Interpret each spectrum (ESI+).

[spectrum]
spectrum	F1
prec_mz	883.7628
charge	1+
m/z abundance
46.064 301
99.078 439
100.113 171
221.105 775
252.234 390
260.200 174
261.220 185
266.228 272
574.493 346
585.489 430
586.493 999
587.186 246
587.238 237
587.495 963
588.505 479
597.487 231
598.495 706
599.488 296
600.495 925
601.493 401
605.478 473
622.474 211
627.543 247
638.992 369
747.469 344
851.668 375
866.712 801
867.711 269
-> Tentative composition C56H100NO6+. What was isolated is the M+1 isotope of that ion.

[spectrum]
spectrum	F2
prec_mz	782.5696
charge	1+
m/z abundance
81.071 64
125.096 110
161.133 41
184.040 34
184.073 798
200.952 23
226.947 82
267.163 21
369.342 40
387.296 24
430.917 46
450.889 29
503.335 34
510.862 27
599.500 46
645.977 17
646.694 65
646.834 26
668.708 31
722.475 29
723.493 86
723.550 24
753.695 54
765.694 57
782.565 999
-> Probably PC 36:4, C44H80NO8P, as [M+H]+.
Peak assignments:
81.071 C6H9+
125.096 C8H13O+
161.133 C12H17+
184.040 C11H6NO2+
184.073 C5H15NO4P+
599.500 C39H67O4+
723.493 C41H72O8P+ (loss of C3H9N)
782.565 precursor

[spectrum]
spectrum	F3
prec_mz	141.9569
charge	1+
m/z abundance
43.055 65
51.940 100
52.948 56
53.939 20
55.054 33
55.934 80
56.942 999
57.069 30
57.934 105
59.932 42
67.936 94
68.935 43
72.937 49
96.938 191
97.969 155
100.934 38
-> Likely inorganic or metal-containing ion.

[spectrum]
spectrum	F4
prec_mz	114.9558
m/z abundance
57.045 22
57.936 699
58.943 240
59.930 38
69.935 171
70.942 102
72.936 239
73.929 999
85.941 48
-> Likely inorganic or metal-containing ion.

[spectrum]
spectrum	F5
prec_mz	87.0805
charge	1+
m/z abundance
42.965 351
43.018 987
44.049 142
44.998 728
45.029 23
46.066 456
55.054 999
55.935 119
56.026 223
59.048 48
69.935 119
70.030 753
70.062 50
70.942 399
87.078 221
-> Likely formula C5H10O ([M+H]+, ion C5H11O+). Much of the strong signal is not assigned to this ion.

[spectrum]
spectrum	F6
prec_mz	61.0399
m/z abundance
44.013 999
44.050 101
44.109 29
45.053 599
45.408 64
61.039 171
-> Tentative composition CH5N2O+.
Peak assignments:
44.013 CH2NO+ (loss of NH3)
61.039 precursor
Chance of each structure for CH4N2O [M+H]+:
Urea, NC(N)=O, p=45%
other, p=55%

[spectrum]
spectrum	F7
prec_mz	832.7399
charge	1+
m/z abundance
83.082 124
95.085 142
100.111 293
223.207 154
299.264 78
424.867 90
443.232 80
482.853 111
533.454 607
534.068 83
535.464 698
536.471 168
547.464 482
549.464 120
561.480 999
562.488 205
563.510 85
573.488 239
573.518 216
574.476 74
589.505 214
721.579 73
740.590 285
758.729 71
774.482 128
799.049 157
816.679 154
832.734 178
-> Composition C52H98NO6+; not identified further. A better scan would help confirm this.

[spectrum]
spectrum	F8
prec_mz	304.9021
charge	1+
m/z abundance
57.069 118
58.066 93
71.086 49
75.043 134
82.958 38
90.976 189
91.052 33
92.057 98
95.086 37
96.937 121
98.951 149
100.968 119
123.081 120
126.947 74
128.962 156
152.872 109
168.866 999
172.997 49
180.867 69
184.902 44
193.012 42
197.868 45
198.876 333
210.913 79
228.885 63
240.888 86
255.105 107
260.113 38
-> Tentative composition C8H8Cl3O2S2+. Much of the strong signal is not assigned to this ion.

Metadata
Organism or sample type: Homo sapiens
MS platform: 6545 Q-TOF LC/MS
Project: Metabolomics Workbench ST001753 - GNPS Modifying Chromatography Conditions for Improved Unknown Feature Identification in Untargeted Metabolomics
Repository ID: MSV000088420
